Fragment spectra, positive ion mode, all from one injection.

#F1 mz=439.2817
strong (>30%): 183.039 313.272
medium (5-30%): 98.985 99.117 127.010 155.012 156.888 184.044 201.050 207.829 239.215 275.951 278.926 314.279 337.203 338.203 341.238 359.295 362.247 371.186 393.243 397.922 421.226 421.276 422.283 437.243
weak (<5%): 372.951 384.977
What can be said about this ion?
Best ion formula, uncertain: C21H44O7P+. This scan alone may not settle the call. RT 8.7 min.

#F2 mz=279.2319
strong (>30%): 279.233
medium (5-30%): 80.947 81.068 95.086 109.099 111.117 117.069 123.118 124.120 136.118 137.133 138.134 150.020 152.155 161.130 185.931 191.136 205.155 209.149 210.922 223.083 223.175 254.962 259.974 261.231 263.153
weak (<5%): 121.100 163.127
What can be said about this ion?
Main product ions: 137.133 C10H17+, 123.118 C9H15+, 121.100 C9H13+, 117.069 C9H9+, 111.117 C8H15+, 95.086 C7H11+. Best ion formula, uncertain: C18H31O2+. RT 8.9 min.

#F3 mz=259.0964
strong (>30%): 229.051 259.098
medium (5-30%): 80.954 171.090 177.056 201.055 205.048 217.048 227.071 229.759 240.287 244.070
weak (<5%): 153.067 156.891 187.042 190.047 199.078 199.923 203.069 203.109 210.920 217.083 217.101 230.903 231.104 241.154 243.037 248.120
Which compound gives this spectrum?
Precursor loses CH4O to 227.071, C3H6 to 217.048. C15H15O4+; most likely C15H14O4 as [M+H]+. No structure assigned. RT 8.8 min.

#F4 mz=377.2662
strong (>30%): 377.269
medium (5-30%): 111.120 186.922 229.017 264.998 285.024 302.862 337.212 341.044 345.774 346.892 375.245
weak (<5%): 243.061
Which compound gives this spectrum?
Composition C21H38NaO4+; not identified further. This ion alone may not settle the call. RT 8.7 min.

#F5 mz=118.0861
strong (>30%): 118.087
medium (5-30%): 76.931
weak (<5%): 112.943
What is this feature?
Best ion formula, uncertain: C5H12NO2+. This scan alone may not settle the call. RT 8.7 min.

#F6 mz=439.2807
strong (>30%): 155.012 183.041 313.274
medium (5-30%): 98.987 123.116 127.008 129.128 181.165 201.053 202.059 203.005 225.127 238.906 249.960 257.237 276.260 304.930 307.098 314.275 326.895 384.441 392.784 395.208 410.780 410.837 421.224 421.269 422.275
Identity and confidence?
Precursor loses H2O to 421.269. Fragments: 421.269 C21H42O6P+, 313.274 C19H37O3+, 183.041 C5H12O5P+. Best ion formula, uncertain: C21H44O7P+. Class: Glycerophospholipids. RT 8.7 min.
Structure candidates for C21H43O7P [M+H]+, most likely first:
  CCCCCCCCCCCCCCCC(=O)OCC(O)COP(=O)(O)OCC, p=0.20
  CCCCCCCCCCCCCCCC(=O)OCC(O)COP(=O)(OC)OC, p=0.04
  other, p=0.76

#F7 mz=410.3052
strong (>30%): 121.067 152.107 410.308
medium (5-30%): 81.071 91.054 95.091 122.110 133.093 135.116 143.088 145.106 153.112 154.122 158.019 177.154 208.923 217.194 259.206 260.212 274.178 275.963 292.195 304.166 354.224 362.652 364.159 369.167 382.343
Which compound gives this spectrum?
Peaks explained: 259.206 C18H27O+, 152.107 C9H14NO+. Best ion formula, uncertain: C27H40NO2+. RT 9.0 min.

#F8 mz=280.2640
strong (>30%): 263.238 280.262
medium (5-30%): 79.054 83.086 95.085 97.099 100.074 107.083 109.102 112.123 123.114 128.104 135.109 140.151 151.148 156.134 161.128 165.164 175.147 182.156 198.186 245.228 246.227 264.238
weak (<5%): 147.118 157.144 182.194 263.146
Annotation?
Precursor loses NH3 to 263.238, H2O + NH3 to 245.228. A weak lead: FA 18:2 amide, C18H33NO, [M+H]+. RT 8.6 min.

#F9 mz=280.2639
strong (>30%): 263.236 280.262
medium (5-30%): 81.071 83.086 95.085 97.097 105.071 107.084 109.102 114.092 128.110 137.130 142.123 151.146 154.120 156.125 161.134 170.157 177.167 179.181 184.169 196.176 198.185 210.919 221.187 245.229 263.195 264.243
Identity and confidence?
Precursor loses NH3 to 263.236. A weak lead: FA 18:2 amide, C18H33NO, [M+H]+. RT 8.7 min.

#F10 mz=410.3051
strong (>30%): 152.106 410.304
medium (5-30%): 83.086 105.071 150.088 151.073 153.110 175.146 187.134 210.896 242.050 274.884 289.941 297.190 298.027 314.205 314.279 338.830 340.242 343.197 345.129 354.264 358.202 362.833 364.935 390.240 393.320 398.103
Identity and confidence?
Best ion formula, uncertain: C27H40NO2+. This scan alone may not settle the call. RT 9.0 min.

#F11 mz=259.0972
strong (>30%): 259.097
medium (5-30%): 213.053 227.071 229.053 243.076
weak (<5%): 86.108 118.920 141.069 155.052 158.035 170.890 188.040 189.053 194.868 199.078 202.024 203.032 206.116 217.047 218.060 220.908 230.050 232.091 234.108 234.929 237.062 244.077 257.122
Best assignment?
Precursor loses CH4O to 227.071. Fragments: 227.071 C14H11O3+, 213.053 C13H9O3+, 203.032 C11H7O4+, 141.069 C11H9+. Composition C15H15O4+; not identified further. RT 8.7 min.

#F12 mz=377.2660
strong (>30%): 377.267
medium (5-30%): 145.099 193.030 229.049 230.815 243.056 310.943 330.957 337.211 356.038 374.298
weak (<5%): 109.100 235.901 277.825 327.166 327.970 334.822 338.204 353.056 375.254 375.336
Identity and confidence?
Composition C21H38NaO4+; not identified further. This ion alone may not settle the call. RT 8.9 min.

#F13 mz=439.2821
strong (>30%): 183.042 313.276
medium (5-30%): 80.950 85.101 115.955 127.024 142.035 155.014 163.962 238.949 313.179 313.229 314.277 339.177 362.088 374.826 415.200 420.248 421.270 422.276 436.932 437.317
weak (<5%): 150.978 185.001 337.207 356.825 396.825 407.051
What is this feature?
Precursor loses H2O to 421.270. Fragment formulas: 421.270 C21H42O6P+, 313.276 C19H37O3+, 313.179 C13H30O6P+, 183.042 C5H12O5P+, 150.978 C3H4O5P+, 85.101 C6H13+. C21H44O7P+; most likely C21H43O7P as [M+H]+. No structure assigned. Class: Glycerophospholipids. RT 8.7 min.
Structure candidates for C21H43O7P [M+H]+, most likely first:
  CCCCCCCCCCCCCCCC(=O)OCC(O)COP(=O)(O)OCC, p=0.44
  CCCCCCCCCCCCCCCC(=O)OCC(O)COP(=O)(OC)OC, p=0.08
  other, p=0.48

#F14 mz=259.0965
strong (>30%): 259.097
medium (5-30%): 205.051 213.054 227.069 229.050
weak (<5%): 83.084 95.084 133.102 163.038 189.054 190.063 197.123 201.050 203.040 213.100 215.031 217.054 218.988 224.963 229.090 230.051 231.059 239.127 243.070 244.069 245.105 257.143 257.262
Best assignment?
Precursor loses CH4O to 227.069, C2H6O to 213.054. Assigned ions: 229.050 C13H9O4+, 227.069 C14H11O3+, 213.054 C13H9O3+, 205.051 C11H9O4+. Composition C15H15O4+; not identified further. RT 8.7 min.

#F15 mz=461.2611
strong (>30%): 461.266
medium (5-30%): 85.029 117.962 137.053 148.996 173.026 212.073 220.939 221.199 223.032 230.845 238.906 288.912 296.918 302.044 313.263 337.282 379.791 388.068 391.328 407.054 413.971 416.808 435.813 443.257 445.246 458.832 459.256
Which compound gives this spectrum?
Best ion formula, uncertain: C21H43NaO7P+. This ion alone may not settle the call. RT 8.7 min.

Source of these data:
Sample origin: Citrus sinensis
Mass spectrometer: maXis 4G
Preparation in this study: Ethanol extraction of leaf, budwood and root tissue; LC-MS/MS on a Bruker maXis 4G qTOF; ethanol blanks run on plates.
Health: Survivor
Disease rating: 1
Genotype: rootstock Swingle
Strain: Hamlin scion
Extract: ethanol
Setting: orchard grove
Material: Budwood
Project: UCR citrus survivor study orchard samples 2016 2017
